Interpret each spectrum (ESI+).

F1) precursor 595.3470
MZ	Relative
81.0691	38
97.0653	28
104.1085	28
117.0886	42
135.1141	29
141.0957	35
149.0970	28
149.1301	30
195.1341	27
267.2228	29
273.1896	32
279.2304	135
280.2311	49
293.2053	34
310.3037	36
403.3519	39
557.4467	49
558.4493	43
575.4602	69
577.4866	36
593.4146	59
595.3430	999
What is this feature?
Low-mass fragments fit 81.0691 C6H9+. Retention time: 398 s.

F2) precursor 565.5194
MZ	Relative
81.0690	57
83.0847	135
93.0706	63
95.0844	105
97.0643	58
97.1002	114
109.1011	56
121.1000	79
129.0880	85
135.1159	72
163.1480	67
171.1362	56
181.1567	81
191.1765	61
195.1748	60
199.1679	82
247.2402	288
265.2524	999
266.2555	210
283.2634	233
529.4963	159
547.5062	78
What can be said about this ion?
Ion formula C36H69O4+; adduct and structure open. Retention time: 401 s.

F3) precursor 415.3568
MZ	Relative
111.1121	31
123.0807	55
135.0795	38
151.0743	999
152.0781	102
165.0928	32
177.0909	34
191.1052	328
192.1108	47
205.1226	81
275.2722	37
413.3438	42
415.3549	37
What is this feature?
Tentative composition C28H47O2+. This scan alone may not settle the call. Retention time: 401 s.
Structure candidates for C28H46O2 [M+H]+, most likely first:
  dehydro-gamma-tocopherol, Cc1c(O)cc2c(c1C)OC(C)(CCCC(C)CCCC(C)CCCC(C)C)C=C2, p=0.10
  CC(C)=CCCC(C)CCCC(C)CCCC1(C)CCc2cc(O)c(C)c(C)c2O1, p=0.06
  CC(=CCCC(C)CCCC1(C)CCc2cc(O)c(C)c(C)c2O1)CCCC(C)C, p=0.05
  Cc1cc(O)c(C)c2c1OC(C)(CCCC(C)CCCC(C)CCCC(C)C)C=C2, p=0.05
  CC(=CCCC(C)CCCC1(C)CCc2c(C)c(O)cc(C)c2O1)CCCC(C)C, p=0.05
  none of these, p=0.69
Peaks:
  151.0743 C9H11O2+
  191.1052 C12H15O2+
  415.3549 C28H47O2+ precursor

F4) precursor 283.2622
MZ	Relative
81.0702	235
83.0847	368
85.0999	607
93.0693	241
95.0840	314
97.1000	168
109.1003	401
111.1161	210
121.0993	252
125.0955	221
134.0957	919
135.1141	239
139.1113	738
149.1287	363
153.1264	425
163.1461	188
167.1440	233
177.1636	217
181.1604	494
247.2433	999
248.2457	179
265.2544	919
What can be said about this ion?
Ion formula C18H35O2+; adduct and structure open. May be an in-source fragment. Retention time: 402 s.

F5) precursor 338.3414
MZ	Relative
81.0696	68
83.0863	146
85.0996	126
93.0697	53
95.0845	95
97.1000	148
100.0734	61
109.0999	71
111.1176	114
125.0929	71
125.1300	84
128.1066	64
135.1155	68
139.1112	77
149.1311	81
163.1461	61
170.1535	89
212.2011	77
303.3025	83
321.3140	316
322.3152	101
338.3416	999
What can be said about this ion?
A weak lead: FA 22:1 amide, C22H43NO, [M+H]+. Retention time: 402 s.
Peaks:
  81.0696 C6H9+
  85.0996 C6H13+
  93.0697 C7H9+
  95.0845 C7H11+
  97.1000 C7H13+
  109.0999 C8H13+
  128.1066 C7H14NO+
  135.1155 C10H15+
  139.1112 C9H15O+ loss of C13H29N
  149.1311 C11H17+ loss of C11H27NO
  163.1461 C12H19+ loss of C10H25NO
  170.1535 C10H20NO+ loss of C12H24
  303.3025 C22H39+ loss of H2O + NH3
  321.3140 C22H41O+ loss of NH3
  338.3416 C22H44NO+ precursor

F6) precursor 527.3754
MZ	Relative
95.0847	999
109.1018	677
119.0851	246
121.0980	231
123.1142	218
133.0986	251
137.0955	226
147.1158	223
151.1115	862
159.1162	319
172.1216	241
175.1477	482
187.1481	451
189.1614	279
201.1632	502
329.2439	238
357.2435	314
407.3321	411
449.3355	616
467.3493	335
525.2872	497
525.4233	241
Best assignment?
Tentative composition C33H51O5+. This spectrum alone may not be enough to confirm it. Retention time: 402 s.

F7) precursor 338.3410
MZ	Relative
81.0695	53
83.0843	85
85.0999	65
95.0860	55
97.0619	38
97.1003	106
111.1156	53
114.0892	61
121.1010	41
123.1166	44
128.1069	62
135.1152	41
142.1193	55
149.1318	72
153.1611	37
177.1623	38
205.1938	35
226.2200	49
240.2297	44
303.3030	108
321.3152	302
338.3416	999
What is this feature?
Mass differences fit H2O + NH3 to 303.3030. Low-mass fragments fit 135.1152 C10H15+, 128.1069 C7H14NO+, 123.1166 C9H15+, 121.1010 C9H13+, 111.1156 C8H15+, 97.1003 C7H13+, 85.0999 C6H13+, 83.0843 C6H11+, 81.0695 C6H9+. Retention time: 403 s.

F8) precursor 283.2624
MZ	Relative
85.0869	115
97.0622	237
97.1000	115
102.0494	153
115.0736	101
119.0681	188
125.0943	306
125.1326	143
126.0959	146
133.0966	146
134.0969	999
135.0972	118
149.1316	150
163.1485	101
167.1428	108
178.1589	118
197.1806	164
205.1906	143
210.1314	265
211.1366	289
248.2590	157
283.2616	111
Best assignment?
Ion formula C18H35O2+; adduct and structure open. May be an in-source fragment. Retention time: 403 s.

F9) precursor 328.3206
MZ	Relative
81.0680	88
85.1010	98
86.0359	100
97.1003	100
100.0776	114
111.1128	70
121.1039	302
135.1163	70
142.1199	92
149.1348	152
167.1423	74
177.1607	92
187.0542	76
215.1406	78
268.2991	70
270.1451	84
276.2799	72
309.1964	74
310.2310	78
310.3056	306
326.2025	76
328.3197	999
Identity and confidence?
Ion formula C20H42NO2+; adduct and structure open. Retention time: 403 s.

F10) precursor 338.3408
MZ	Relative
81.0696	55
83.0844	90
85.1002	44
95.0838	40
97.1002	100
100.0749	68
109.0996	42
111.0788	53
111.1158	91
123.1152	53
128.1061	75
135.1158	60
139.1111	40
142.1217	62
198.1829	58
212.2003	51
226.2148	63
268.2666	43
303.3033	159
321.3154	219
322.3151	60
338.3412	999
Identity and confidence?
Ion formula C22H44NO+; adduct and structure open. Class: Fatty Acyls. Retention time: 403 s.
Peaks:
  81.0696 C6H9+
  83.0844 C6H11+
  85.1002 C6H13+
  95.0838 C7H11+
  97.1002 C7H13+
  100.0749 C5H10NO+
  109.0996 C8H13+
  111.0788 C7H11O+
  111.1158 C8H15+
  123.1152 C9H15+
  128.1061 C7H14NO+
  135.1158 C10H15+
  139.1111 C9H15O+ loss of C13H29N
  142.1217 C8H16NO+ loss of C14H28
  198.1829 C12H24NO+ loss of C10H20
  212.2003 C13H26NO+ loss of C9H18
  226.2148 C14H28NO+ loss of C8H16
  303.3033 C22H39+ loss of H2O + NH3
  338.3412 C22H44NO+ precursor

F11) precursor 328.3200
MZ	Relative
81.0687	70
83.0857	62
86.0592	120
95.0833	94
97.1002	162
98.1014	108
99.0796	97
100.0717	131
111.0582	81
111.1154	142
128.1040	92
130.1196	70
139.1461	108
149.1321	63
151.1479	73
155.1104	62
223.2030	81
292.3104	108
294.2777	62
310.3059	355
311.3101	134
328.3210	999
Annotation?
Low-mass fragments fit 139.1461 C10H19+, 111.1154 C8H15+, 97.1002 C7H13+, 86.0592 C4H8NO+, 83.0857 C6H11+, 81.0687 C6H9+. Retention time: 404 s.

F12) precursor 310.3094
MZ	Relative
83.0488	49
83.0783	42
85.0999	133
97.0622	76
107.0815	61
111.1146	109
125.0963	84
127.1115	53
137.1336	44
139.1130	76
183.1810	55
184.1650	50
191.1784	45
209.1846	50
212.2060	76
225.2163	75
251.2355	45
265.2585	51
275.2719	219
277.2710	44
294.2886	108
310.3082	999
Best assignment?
Tentative composition C20H40NO+. Retention time: 404 s.

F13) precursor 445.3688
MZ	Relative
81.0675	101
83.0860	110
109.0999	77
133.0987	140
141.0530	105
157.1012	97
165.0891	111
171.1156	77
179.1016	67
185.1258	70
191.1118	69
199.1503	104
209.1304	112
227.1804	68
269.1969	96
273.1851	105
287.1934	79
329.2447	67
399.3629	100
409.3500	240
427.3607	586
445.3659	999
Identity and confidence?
Tentative composition C29H49O3+. This scan alone may not settle the call. Retention time: 408 s.

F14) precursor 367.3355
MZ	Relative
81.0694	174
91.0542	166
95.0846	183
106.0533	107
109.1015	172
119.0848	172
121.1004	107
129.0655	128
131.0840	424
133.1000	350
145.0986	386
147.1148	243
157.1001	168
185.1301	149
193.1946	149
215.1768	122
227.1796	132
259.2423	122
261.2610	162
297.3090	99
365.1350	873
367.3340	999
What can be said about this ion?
Tentative composition C27H43+. Retention time: 410 s.
Structure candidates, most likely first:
  4beta-hydroxy-cholesterol (LMST01010014), CC(C)CCCC(C)C1CCC2C3CC=C4C(O)C(O)CCC4(C)C3CCC12C as [M+H-2H2O]+, p=0.12
  CC(C)CCCC(C)C1CC=C2C3=C(CCC21C)C1(C)CC=CCC1CC3 as [M+H]+, p=0.10
  CC(C)CCCC(C)C1CCC2C3=CC=C4C=CCCC4(C)C3CCC21C as [M+H]+, p=0.06
  none of these, p=0.72
Peaks:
  81.0694 C6H9+
  91.0542 C7H7+
  95.0846 C7H11+
  119.0848 C9H11+
  121.1004 C9H13+
  131.0840 C10H11+
  133.1000 C10H13+
  147.1148 C11H15+
  157.1001 C12H13+
  185.1301 C14H17+ loss of C13H26
  193.1946 C14H25+ loss of C13H18
  215.1768 C16H23+ loss of C11H20
  367.3340 C27H43+ precursor

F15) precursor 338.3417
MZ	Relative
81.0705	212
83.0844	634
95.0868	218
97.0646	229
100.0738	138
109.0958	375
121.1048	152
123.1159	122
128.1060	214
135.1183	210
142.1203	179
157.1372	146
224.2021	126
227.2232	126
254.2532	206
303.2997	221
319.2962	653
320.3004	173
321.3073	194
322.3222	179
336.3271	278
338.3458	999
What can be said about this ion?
Low-mass fragments fit 123.1159 C9H15+, 97.0646 C6H9O+, 83.0844 C6H11+. Retention time: 412 s.

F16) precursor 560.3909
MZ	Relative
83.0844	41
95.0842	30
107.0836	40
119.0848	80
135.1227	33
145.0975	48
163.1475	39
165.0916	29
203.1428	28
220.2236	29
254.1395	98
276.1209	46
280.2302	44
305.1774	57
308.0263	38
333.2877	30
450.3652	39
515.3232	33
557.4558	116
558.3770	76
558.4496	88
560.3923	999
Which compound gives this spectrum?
Low-mass fragments fit 163.1475 C12H19+, 119.0848 C9H11+, 95.0842 C7H11+, 83.0844 C6H11+. Retention time: 413 s.

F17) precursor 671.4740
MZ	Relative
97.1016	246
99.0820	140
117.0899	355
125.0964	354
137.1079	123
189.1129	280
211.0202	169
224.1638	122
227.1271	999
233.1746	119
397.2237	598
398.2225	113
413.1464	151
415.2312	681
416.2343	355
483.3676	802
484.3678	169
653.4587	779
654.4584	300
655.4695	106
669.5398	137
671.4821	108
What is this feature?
Mass differences fit H2O to 653.4587. Retention time: 414 s.

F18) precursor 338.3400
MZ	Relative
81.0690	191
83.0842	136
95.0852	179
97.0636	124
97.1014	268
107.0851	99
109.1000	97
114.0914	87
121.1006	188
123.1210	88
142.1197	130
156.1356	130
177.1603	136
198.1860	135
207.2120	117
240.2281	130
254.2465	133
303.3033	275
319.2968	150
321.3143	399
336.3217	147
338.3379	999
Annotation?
A weak lead: FA 22:1 amide, C22H43NO, [M+H]+. Retention time: 415 s.

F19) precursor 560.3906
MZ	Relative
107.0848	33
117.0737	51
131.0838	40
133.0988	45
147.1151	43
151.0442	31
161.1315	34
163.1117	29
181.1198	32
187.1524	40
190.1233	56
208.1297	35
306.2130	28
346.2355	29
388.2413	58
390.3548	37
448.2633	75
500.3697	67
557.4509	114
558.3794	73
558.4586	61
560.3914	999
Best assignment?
Low-mass fragments fit 161.1315 C12H17+, 147.1151 C11H15+, 131.0838 C10H11+, 107.0848 C8H11+. Retention time: 415 s.

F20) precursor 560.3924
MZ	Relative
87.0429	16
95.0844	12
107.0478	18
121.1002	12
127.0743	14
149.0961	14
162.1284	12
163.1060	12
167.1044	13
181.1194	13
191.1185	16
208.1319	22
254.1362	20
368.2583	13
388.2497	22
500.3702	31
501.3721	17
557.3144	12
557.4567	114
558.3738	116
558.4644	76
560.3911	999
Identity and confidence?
Mass differences fit C2H4O2 to 500.3702. Low-mass fragments fit 163.1060 C6H15N2O3+, 121.1002 C9H13+, 95.0844 C7H11+, 87.0429 C4H7O2+. Retention time: 416 s.

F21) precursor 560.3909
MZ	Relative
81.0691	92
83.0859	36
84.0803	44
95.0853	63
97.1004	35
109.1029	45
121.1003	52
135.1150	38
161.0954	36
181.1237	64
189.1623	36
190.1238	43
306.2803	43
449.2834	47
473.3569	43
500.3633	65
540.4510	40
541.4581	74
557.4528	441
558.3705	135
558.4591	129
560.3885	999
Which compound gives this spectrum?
Low-mass fragments fit 135.1150 C10H15+, 121.1003 C9H13+, 97.1004 C7H13+, 95.0853 C7H11+, 84.0803 C5H10N+, 81.0691 C6H9+. Retention time: 417 s.

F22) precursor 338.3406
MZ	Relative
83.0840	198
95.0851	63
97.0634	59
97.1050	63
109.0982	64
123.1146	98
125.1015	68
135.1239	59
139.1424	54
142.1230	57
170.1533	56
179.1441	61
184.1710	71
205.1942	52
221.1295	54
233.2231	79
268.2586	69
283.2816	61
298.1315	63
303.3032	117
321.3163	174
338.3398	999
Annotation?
Probably FA 22:1 amide, C22H43NO, as [M+H]+. Retention time: 418 s.

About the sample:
Source: Homo sapiens
Mass spectrometer: maXis
Preparation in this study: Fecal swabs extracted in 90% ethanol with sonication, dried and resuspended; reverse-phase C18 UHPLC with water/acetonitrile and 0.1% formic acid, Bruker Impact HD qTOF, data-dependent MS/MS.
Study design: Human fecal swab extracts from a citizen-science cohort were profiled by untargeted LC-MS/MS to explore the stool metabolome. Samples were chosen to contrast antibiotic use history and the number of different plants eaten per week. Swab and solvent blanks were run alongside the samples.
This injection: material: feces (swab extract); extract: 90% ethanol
Dataset: AMG 500 09202016
Repository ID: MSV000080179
